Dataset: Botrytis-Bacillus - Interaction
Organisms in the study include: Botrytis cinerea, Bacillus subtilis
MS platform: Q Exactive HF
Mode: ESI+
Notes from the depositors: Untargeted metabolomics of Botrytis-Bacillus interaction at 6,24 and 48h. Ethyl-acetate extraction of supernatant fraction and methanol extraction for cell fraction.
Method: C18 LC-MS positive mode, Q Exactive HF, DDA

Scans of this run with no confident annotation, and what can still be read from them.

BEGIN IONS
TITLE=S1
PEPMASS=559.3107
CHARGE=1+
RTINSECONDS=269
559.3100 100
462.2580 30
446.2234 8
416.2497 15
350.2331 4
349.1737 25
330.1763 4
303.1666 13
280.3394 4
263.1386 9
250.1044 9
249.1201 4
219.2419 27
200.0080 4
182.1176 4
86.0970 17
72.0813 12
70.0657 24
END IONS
Likely formula C27H44N4O7 ([M+Na]+, ion C27H44N4NaO7+). Likely class: Carboxylic acids and derivatives. This ion alone may not settle the call. Confidence 0.86.
Peak assignments: 559.3100: C27H44N4NaO7+ precursor | 462.2580: C22H37N3NaO6+ | 350.2331: C20H32NO4+ | 303.1666: C12H23N4O5+ | 250.1044: C8H16N3O6+ | 249.1201: C8H17N4O5+ | 182.1176: C10H16NO2+ | 86.0970: C5H12N+ | 72.0813: C4H10N+ | 70.0657: C4H8N+

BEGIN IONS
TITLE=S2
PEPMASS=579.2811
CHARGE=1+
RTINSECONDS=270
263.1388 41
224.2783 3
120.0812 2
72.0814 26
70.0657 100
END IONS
Likely formula C29H40N4O7 ([M+Na]+, ion C29H40N4NaO7+). This ion alone may not settle the call. Confidence 0.77.
Peak assignments: 263.1388: C14H19N2O3+ | 72.0814: C4H10N+ | 70.0657: C4H8N+

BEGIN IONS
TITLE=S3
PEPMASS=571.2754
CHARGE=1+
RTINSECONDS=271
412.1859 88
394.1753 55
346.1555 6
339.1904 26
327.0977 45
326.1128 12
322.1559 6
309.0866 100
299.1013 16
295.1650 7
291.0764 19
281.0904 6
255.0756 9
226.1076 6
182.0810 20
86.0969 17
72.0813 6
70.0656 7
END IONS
Fragments with one fitting formula: 86.0969 C5H12N+, 72.0813 C4H10N+, 70.0656 C4H8N+. Formula: undetermined. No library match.
